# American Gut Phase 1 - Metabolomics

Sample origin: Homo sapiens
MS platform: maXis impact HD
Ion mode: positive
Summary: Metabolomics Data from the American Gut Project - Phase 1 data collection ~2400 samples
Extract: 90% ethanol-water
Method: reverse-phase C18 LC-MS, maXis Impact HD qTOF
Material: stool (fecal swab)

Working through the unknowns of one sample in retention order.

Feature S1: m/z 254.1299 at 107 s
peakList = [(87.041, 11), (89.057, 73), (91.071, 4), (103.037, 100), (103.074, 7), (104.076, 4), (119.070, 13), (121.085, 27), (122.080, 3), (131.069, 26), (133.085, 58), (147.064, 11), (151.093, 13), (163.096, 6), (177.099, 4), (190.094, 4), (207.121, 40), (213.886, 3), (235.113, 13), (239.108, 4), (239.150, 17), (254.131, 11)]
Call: No confident formula. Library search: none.

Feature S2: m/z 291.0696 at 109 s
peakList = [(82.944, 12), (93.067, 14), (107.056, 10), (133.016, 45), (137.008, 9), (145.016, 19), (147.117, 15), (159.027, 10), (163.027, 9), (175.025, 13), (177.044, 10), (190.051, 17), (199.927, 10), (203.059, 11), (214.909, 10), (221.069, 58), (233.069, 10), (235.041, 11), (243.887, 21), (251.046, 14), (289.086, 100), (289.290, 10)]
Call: Losses from the precursor: C5H8O4 to 159.027. No confident formula. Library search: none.

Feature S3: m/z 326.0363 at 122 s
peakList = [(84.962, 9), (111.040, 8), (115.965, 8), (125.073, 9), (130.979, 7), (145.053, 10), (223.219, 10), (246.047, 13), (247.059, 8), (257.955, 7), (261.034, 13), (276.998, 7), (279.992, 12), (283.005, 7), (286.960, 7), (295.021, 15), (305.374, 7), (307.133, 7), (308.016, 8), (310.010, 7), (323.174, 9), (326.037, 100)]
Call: Ion formula probably C11H12N5O3S2+. A better scan would help confirm this.

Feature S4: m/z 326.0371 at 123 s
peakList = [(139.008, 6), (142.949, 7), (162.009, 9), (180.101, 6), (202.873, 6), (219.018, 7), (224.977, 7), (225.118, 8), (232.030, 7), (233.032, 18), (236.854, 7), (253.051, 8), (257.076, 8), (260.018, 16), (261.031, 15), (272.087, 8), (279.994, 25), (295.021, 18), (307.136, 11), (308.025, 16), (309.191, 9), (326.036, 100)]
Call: Ion formula probably C11H12N5O3S2+. A better scan would help confirm this.

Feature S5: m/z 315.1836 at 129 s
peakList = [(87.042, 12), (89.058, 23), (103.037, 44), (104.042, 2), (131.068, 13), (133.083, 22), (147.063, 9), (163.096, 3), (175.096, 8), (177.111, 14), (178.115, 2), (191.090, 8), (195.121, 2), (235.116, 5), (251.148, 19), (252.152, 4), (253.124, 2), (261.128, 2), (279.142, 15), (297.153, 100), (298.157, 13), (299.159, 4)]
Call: Probably not a sample metabolite as such: magnesium adduct ion, MgC15H31O3S+. Confidence 0.50.

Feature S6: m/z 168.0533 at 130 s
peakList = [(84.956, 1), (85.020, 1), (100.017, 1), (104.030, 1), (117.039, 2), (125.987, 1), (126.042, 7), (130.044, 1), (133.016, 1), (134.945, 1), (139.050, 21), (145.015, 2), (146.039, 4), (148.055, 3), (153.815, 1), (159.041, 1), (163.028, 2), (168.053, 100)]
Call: Losses from the precursor: C2H2O to 126.042. By mass alone: 139.050 C6H7N2O2+. No confident formula. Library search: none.

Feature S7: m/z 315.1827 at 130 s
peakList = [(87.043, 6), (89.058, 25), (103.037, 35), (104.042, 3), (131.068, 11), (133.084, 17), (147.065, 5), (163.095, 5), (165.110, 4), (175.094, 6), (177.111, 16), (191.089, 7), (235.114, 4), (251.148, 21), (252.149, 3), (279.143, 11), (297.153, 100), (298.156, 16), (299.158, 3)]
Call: Probably not a sample metabolite as such: magnesium adduct ion, MgC15H31O3S+. Confidence 0.50.

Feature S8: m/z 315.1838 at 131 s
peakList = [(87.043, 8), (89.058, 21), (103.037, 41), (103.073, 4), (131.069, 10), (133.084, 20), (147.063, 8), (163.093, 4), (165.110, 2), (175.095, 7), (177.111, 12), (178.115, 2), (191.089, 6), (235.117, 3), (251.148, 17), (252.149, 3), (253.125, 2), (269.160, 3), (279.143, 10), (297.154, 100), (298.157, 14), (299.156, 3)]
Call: Probably not a sample metabolite as such: magnesium adduct ion, MgC15H31O3S+. Confidence 0.50.

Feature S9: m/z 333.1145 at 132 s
peakList = [(89.054, 1), (145.014, 1), (163.029, 1), (177.044, 2), (181.034, 1, "C5H9O7+"), (189.044, 2), (203.066, 1), (207.056, 1), (208.103, 1), (217.103, 1, "C8H18NaO5+"), (225.053, 1), (233.068, 5), (235.913, 1), (251.079, 2), (259.083, 1), (274.993, 1), (275.054, 1), (275.109, 15, "C10H20NaO7+ (loss of C2H2O2)"), (276.114, 1), (277.096, 1), (291.114, 1), (333.114, 100, "C12H22NaO9+ precursor")]
Call: Ion formula probably C12H22NaO9+. A better scan would help confirm this. Confidence 0.87.

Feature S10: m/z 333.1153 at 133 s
peakList = [(142.018, 1), (163.027, 1), (189.042, 2), (195.053, 1), (207.053, 1), (218.101, 1), (221.061, 1), (226.098, 1), (228.199, 1), (233.040, 1), (233.070, 2), (247.086, 1), (251.070, 1), (265.058, 1), (275.112, 11, "C12H19O7+ (loss of H3NaO2)"), (276.112, 1), (277.095, 1), (295.043, 1), (315.151, 1), (317.088, 1), (331.125, 1), (333.115, 100, "C12H22NaO9+ precursor")]
Call: Ion formula probably C12H22NaO9+. A better scan would help confirm this. Confidence 0.87.

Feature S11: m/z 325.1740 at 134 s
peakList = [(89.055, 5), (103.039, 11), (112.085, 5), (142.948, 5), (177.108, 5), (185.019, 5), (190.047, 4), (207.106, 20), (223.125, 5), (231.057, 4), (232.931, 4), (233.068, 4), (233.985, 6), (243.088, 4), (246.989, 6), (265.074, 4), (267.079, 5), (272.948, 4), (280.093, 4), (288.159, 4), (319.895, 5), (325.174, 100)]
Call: Ion formula probably C16H25N2O5+. A better scan would help confirm this.

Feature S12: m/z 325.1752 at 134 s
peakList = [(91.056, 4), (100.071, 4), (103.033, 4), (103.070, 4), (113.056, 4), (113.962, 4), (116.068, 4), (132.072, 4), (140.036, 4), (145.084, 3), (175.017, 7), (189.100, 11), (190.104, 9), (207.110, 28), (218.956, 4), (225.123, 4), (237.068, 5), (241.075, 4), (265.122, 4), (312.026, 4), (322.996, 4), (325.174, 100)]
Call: Ion formula probably C16H25N2O5+. A better scan would help confirm this.

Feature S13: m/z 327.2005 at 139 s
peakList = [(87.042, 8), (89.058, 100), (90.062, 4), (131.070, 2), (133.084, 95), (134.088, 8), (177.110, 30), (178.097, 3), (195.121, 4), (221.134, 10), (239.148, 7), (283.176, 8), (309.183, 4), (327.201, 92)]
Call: Composition C14H31O8+; not identified further. A better scan would help confirm this.

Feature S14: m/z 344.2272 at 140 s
peakList = [(89.058, 30), (133.085, 36), (177.112, 14, "C8H17O4+"), (221.139, 4), (283.176, 3), (327.200, 100, "C14H31O8+ (loss of NH3)"), (328.204, 17), (344.226, 6, "C14H34NO8+ precursor")]
Call: [M+NH4]+ of C14H30O8, probably heptaethylene glycol, OCCOCCOCCOCCOCCOCCOCCO. Class: Organooxygen compounds. A better scan would help confirm this. Confidence 0.89.
Possible structures for C14H30O8 [M+NH4]+ (probability): heptaethylene glycol, OCCOCCOCCOCCOCCOCCOCCO, p=89%; other, p=11%

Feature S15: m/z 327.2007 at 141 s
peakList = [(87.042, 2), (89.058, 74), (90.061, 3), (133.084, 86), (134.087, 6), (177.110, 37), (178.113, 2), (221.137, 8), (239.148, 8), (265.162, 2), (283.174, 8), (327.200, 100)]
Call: Ion formula probably C14H31O8+. A better scan would help confirm this. Some main peaks are unassigned, so the spectrum may be mixed.
